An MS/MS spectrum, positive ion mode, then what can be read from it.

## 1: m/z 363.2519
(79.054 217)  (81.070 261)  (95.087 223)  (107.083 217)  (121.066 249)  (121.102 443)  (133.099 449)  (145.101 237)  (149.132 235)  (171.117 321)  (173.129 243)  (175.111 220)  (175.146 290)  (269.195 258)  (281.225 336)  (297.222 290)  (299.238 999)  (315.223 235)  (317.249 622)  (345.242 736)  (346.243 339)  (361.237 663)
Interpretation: Ion formula probably C22H35O4+. Confidence 0.88. Observed at 190 s.
Fragment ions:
- 79.054 = C6H7+
- 81.070 = C6H9+
- 95.087 = C7H11+
- 121.066 = C8H9O+
- 121.102 = C9H13+
- 145.101 = C11H13+
- 149.132 = C11H17+
- 171.117 = C13H15+ loss of C9H20O4
- 175.111 = C12H15O+ loss of C10H20O3
- 281.225 = C21H29+ loss of CH6O4
- 297.222 = C21H29O+ loss of CH6O3
- 299.238 = C21H31O+ loss of CH2O2 + H2O
- 317.249 = C21H33O2+ loss of CH2O2
- 345.242 = C22H33O3+ loss of H2O
Structure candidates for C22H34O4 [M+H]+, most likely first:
- 12% CC(C(=O)O)C1CCC2C3CCC4CC(=O)CCC4(C)C3C(O)CC12C
- 7% CC(C(=O)O)C1CCC2C3CC(=O)C4CC(O)CCC4(C)C3CCC12C (in silico)
- 6% C=C1C(O)CC(O)CC1CC=C1CCCC2(C)C1CCC2C(C)C(=O)O
- 75% other

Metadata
Sample origin: Homo sapiens
Mass spectrometer: maXis
Preparation in this study: Fecal swabs extracted in 90% ethanol with sonication, dried and resuspended; reverse-phase C18 UHPLC with water/acetonitrile and 0.1% formic acid, Bruker Impact HD qTOF, data-dependent MS/MS.
Run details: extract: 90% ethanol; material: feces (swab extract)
Project: AMG 500 09202016
